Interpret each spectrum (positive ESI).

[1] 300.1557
HIGH [> 25 %]	72.081 [C4H10N+] 84.044 [C4H6NO+] 98.096 [C6H12N+]
MID [5–25 %]	77.990 85.028 [C4H5O2+] 86.096 [C5H12N+] 110.060 [C6H8NO+ (loss of C7H14N2O4)] 118.086 [C5H12NO2+ (loss of C8H10N2O3)] 124.075 [C7H10NO+ (loss of C6H12N2O4)] 130.049 [C5H8NO3+ (loss of C8H14N2O2)] 137.107 [C8H13N2+ (loss of C5H9NO5)] 138.055 [C7H8NO2+ (loss of C6H14N2O3)] 152.071 [C8H10NO2+ (loss of C5H12N2O3)] 155.082 [C7H11N2O2+ (loss of C6H11NO3)] 156.102 [C8H14NO2+ (loss of C5H8N2O3)] 164.070 [C9H10NO2+ (loss of C4H12N2O3)] 166.049 [C8H8NO3+ (loss of C5H14N2O2)] 179.919 180.067 183.076 [C8H11N2O3+ (loss of C5H11NO2)] 184.059 [C8H10NO4+ (loss of C5H12N2O)] 184.097 [C9H14NO3+ (loss of C4H8N2O2)] 190.086 [C11H12NO2+ (loss of C2H10N2O3)] 237.124 [C12H17N2O3+ (loss of CH5NO2)] 272.006
LOW [≤ 5 %]	82.065 [C5H8N+] 179.147 183.113 [C9H15N2O2+ (loss of C4H7NO3)]
Assignment: Best ion formula, uncertain: C13H22N3O5+. This ion alone may not settle the call. Observed at 1.9 min.

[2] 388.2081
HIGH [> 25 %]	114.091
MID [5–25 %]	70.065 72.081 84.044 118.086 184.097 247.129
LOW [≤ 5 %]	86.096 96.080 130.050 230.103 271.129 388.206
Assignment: Candidate ion formulas, none certain: C17H30N3O7+ (score 0.82, explains 93%). Top candidate: [M+H]+ of C17H29N3O7. If C17H30N3O7+: fragments: 247.129 C10H19N2O5+, 184.097 C9H14NO3+, 118.086 C5H12NO2+, 114.091 C6H12NO+, 96.080 C6H10N+, 84.044 C4H6NO+, 72.081 C4H10N+, 70.065 C4H8N+. Observed at 2.4 min.

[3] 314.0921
HIGH [> 25 %]	61.010 [C2H5S+] 75.026 [C3H7S+] 97.028 [C5H5O2+] 152.057 [C5H6N5O+ (loss of C6H10O3S)]
MID [5–25 %]	69.033 [C4H5O+] 145.032 [C6H9O2S+ (loss of C5H7N5O2)] 163.043 [C6H11O3S+ (loss of C5H5N5O)]
LOW [≤ 5 %]	72.081 103.021 [C4H7OS+] 116.070 240.937
Assignment: [M+H]+ of C11H15N5O4S; best candidate, uncertain: CSCC1OC(n2cnc3c(=O)[nH]c(N)nc32)C(O)C1O. Class: 5'-deoxyribonucleosides. Observed at 2.4 min.
Ranked candidates for C11H15N5O4S [M+H]+: CSCC1OC(n2cnc3c(=O)[nH]c(N)nc32)C(O)C1O: 51%; CSCC1OC(n2c(=O)[nH]c3c(N)ncnc32)C(O)C1O: 4%; other: 45%

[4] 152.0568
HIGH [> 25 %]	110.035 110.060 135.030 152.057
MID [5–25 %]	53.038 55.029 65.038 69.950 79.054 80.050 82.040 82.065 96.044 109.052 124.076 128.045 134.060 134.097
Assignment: The ion is C5H6N5O+. Observed at 2.4 min.

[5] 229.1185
HIGH [> 25 %]	70.065 [C4H8N+ (loss of C6H9NO4)] 72.081 [C4H10N+ (loss of C6H7NO4)] 84.045 [C4H6NO+ (loss of C6H11NO3)] 86.097 [C5H12N+ (loss of C5H5NO4)] 116.071 [C5H10NO2+ (loss of C5H7NO2)] 154.983
MID [5–25 %]	55.054 [C4H7+ (loss of C6H10N2O4)] 98.956 116.967 118.087 [C5H12NO2+ (loss of C5H5NO2)] 142.983 168.999 183.114
LOW [≤ 5 %]	56.050 138.092 [C8H12NO+ (loss of C2H5NO3)] 155.118 172.993 180.998 199.009
Assignment: [M+H]+ of C10H16N2O4; a weak lead is Pyroglutamylvaline, CC(C)C(NC(=O)C1CCC(=O)N1)C(=O)O or something close to it. Class: Carboxylic acids and derivatives. Observed at 2.4 min.
Ranked candidates for C10H16N2O4 [M+H]+: Pyroglutamylvaline, CC(C)C(NC(=O)C1CCC(=O)N1)C(=O)O: 25%; 3-(3,6-dioxo-5-propan-2-ylpiperazin-2-yl)propanoic acid, CC(C)C1NC(=O)C(CCC(=O)O)NC1=O: 10%; other: 65%

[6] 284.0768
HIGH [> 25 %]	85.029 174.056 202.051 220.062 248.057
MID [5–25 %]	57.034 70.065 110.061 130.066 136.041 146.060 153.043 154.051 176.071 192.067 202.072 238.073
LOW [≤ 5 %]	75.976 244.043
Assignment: The ion is C12H14NO7+. This scan alone may not settle the call. Observed at 2.5 min.

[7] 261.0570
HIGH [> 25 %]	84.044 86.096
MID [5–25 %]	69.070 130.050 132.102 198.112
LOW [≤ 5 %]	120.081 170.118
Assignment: Not annotated. Observed at 2.5 min.

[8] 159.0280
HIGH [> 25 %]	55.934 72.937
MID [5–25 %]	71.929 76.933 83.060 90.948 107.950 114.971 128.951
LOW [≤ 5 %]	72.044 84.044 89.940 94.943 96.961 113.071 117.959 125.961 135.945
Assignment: Likely inorganic or metal-containing ion. Observed at 2.5 min.

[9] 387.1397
HIGH [> 25 %]	72.081 [C4H10N+] 84.044 [C4H6NO+] 118.086 [C5H12NO2+] 180.066 [C9H10NO3+]
MID [5–25 %]	97.028 [C5H5O2+] 138.091 [C8H12NO+] 140.107 [C8H14NO+] 150.091 [C9H12NO+] 156.065 [C7H10NO3+] 156.102 [C8H14NO2+] 168.065 [C8H10NO3+] 168.102 [C9H14NO2+] 182.045 [C8H8NO4+] 184.097 [C9H14NO3+] 186.113 [C9H16NO3+] 224.056 230.103 279.134 [C14H19N2O4+ (loss of C2H4O5)] 323.125 341.135
LOW [≤ 5 %]	130.049 134.060 [C8H8NO+] 136.076 154.050 [C7H8NO3+] 162.055 [C9H8NO2+] 164.071 196.060 196.096
Assignment: Ion C16H23N2O9+, likely [M+H]+ of C16H22N2O9; structure open. Class: Carboxylic acids and derivatives. Observed at 2.7 min.

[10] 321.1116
HIGH [> 25 %]	84.045 [C4H6NO+] 130.051 [C5H8NO3+ (loss of C7H13NO3S)]
MID [5–25 %]	61.011 [C2H5S+] 104.053 [C4H10NS+] 122.061 [C7H8NO+ (loss of C5H13NO5S)] 133.032 [C5H9O2S+ (loss of C7H12N2O4)] 150.059 168.067 216.070
LOW [≤ 5 %]	86.060 102.055 128.108 131.017 170.065 172.062
Assignment: Best ion formula, uncertain: C12H21N2O6S+. This ion alone may not settle the call. Observed at 2.7 min.

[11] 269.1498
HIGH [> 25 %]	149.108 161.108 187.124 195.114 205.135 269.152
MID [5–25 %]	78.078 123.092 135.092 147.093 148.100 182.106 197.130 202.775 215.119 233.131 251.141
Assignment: Small ions: 135.092 C8H11N2+, 123.092 C7H11N2+. Observed at 3.0 min.

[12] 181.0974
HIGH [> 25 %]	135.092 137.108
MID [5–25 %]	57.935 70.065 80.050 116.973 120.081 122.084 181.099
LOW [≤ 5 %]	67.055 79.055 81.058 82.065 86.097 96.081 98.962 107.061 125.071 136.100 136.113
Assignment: The ion is C9H13N2O2+. This scan alone may not settle the call. Observed at 3.8 min.

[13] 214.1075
HIGH [> 25 %]	69.070 [C5H9+ (loss of C5H7NO4)] 100.039 [C4H6NO2+ (loss of C6H10O2)]
MID [5–25 %]	55.018 [C3H3O+ (loss of C7H13NO3)] 72.044 [C3H6NO+ (loss of C7H10O3)] 86.096 [C5H12N+ (loss of C5H4O4)]
LOW [≤ 5 %]	70.065 [C4H8N+ (loss of C6H8O4)] 72.937 73.028 73.064 82.055 84.044 90.948 101.024 107.913 126.055 [C6H8NO2+ (loss of C4H8O2)] 131.930 168.102 [C9H14NO2+ (loss of CH2O2)]
Assignment: [M+H-H2O]+ of C10H17NO5; a weak lead is 2-(3-carboxypropanoylamino)-3-methylpentanoic acid, CCC(C)C(NC(=O)CCC(=O)O)C(=O)O or something close to it. Class: Carboxylic acids and derivatives. Observed at 3.9 min.
Ranked candidates for C10H17NO5 [M+H-H2O]+: 2-(3-carboxypropanoylamino)-3-methylpentanoic acid, CCC(C)C(NC(=O)CCC(=O)O)C(=O)O: 65%; N-succinyl-leucine, CC(C)CC(NC(=O)CCC(=O)O)C(=O)O: 6%; other: 29%

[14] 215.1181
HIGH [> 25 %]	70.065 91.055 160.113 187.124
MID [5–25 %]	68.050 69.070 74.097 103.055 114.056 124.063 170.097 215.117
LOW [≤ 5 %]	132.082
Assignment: The ion is C13H15N2O+. Observed at 4.3 min.

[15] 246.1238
HIGH [> 25 %]	201.102 [C12H13N2O+ (loss of CH3NO)]
MID [5–25 %]	70.065 [C4H8N+ (loss of C9H8N2O2)] 71.068 120.081 [C8H10N+ (loss of C5H6N2O2)] 121.084 229.098 [C13H13N2O2+ (loss of NH3)]
LOW [≤ 5 %]	173.108 [C11H13N2+ (loss of C2H3NO2)]
Assignment: Ion C13H16N3O2+, likely [M+H]+ of C13H15N3O2; structure open. Observed at 4.9 min.

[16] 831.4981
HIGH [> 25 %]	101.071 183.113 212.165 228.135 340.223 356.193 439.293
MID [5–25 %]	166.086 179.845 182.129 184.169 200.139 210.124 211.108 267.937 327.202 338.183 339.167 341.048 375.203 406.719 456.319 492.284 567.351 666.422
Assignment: Small ions: 166.086 C9H12NO2+, 101.071 C4H9N2O+. Observed at 7.9 min.

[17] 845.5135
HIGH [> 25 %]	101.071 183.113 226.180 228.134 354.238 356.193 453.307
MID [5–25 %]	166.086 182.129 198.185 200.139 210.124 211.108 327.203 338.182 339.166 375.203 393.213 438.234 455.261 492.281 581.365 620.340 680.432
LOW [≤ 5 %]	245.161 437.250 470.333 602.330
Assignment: Small ions: 166.086 C9H12NO2+, 101.071 C4H9N2O+. Observed at 8.4 min.

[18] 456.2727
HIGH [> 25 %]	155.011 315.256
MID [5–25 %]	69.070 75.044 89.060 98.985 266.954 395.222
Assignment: The ion is C20H43NO8P+. This ion alone may not settle the call. Observed at 9.2 min.

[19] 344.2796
HIGH [> 25 %]	73.028 [C3H5O2+] 298.275 344.280 [C19H38NO4+ precursor]
MID [5–25 %]	89.060 116.071 [C5H10NO2+] 130.086 [C6H12NO2+] 226.254 262.845 327.005
LOW [≤ 5 %]	70.065 [C4H8N+]
Assignment: Best ion formula, uncertain: C19H38NO4+. Observed at 9.2 min.

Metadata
Source: Amycolatopsis japonicum
Instrument: Orbitrap ID-X
Preparation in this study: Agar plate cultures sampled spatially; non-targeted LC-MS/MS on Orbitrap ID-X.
Genotype: EDDS gene deletion mutant
Setting: agar plate
Study: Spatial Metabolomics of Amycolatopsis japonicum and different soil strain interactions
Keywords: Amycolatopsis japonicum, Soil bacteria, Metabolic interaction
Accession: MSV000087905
